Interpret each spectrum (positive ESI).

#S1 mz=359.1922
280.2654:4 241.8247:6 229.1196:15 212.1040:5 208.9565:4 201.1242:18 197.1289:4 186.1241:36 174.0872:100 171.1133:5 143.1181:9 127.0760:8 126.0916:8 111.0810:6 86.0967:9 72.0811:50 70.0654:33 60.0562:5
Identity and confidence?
Ion formula probably C15H27N4O6+. The call may need more than this one scan. Retention time: 143 s.
Peak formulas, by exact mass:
212.1040 C9H14N3O3+ (C6H13NO3 lost)
201.1242 C9H17N2O3+ (C6H10N2O3 lost)
197.1289 C10H17N2O2+ (C5H10N2O4 lost)
186.1241 C8H16N3O2+ (C7H11NO4 lost)
174.0872 C6H12N3O3+ (C9H15NO3 lost)
171.1133 C8H15N2O2+ (C7H12N2O4 lost)
143.1181 C7H15N2O+
127.0760 C7H11O2+
126.0916 C7H12NO+
111.0810 C7H11O+
86.0967 C5H12N+
72.0811 C4H10N+
70.0654 C4H8N+

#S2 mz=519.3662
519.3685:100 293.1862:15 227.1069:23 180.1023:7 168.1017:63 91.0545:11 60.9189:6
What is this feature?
Ion formula probably C29H52NaO6+. This scan alone may not settle the call. Retention time: 319 s.

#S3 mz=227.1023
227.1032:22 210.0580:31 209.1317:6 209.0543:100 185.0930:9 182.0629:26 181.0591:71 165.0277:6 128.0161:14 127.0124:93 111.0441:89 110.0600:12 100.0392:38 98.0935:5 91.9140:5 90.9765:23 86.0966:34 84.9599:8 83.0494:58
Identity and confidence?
Ion formula C10H15N2O4+; adduct and structure open. This scan alone may not settle the call. Retention time: 147 s.

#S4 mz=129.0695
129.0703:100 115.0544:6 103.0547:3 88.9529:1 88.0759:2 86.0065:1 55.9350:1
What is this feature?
Ion formula probably C10H9+. May be an in-source fragment. Retention time: 325 s.
Peak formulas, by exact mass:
129.0703 C10H9+ (precursor)
115.0544 C9H7+ (CH2 lost)
103.0547 C8H7+ (C2H2 lost)

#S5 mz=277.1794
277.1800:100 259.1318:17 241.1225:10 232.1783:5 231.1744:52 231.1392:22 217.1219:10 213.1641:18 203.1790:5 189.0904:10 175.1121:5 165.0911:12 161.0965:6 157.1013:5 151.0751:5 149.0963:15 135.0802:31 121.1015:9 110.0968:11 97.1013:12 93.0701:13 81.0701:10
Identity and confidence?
Likely formula C17H24O3 ([M+H]+, ion C17H25O3+). Retention time: 236 s.
Peak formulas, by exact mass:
277.1800 C17H25O3+ (precursor)
231.1744 C16H23O+ (CH2O2 lost)
217.1219 C14H17O2+ (C3H8O lost)
213.1641 C16H21+ (CH2O2 + H2O lost)
203.1790 C15H23+ (C2H2O3 lost)
189.0904 C12H13O2+ (C5H12O lost)
175.1121 C12H15O+ (C5H10O2 lost)
165.0911 C10H13O2+ (C7H12O lost)
161.0965 C11H13O+ (C6H12O2 lost)
157.1013 C12H13+ (C5H12O3 lost)
151.0751 C9H11O2+ (C8H14O lost)
149.0963 C10H13O+ (C7H12O2 lost)
135.0802 C9H11O+ (C8H14O2 lost)
121.1015 C9H13+ (C8H12O3 lost)
97.1013 C7H13+ (C10H12O3 lost)
93.0701 C7H9+ (C10H16O3 lost)
81.0701 C6H9+ (C11H16O3 lost)
Candidates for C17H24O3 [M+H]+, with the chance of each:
13-Keto-8(14)-Podocarpen-18-oic acid, CC1(C(=O)O)CCCC2(C)C3CCC(=O)C=C3CCC12 48%
none of these 52%

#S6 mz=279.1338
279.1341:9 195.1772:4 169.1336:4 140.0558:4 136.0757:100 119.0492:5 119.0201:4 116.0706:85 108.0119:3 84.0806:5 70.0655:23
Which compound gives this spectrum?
[M+H]+ of C14H18N2O4; probably tyrosyl-proline, NC(Cc1ccc(O)cc1)C(=O)N1CCCC1C(=O)O or a near isomer. Retention time: 36 s.
Peak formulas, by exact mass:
279.1341 C14H19N2O4+ (precursor)
136.0757 C8H10NO+ (C6H9NO3 lost)
119.0492 C8H7O+ (C6H12N2O3 lost)
116.0706 C5H10NO2+ (C9H9NO2 lost)
84.0806 C5H10N+ (C9H9NO4 lost)
70.0655 C4H8N+
Candidates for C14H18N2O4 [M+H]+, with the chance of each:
tyrosyl-proline, NC(Cc1ccc(O)cc1)C(=O)N1CCCC1C(=O)O 78%
none of these 22%

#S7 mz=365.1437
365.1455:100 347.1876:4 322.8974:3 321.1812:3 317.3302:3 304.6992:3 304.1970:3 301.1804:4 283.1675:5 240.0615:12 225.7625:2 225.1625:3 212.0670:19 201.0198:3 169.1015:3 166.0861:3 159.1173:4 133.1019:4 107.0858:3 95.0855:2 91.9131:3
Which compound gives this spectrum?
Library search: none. No confident formula. Low-mass fragments fit 169.1015 C13H13+, 159.1173 C12H15+, 133.1019 C10H13+, 107.0858 C8H11+, 95.0855 C7H11+. Retention time: 220 s.

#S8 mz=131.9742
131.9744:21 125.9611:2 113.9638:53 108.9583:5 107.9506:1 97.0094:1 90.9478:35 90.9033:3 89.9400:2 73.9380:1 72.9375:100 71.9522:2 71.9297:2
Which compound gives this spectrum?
Likely inorganic or metal-containing ion. Retention time: 82 s.

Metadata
Species: Rattus norvegicus
Instrument: Q Exactive
Preparation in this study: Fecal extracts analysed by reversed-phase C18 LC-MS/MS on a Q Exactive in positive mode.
Sample metadata: setting: chronic disruption of rhythms; material: feces; treatment: control diet
Data set: ONR Primary - Rat - fecal
Tags: ONR, Stool, metabolomics, sleep, GNPS
Accession: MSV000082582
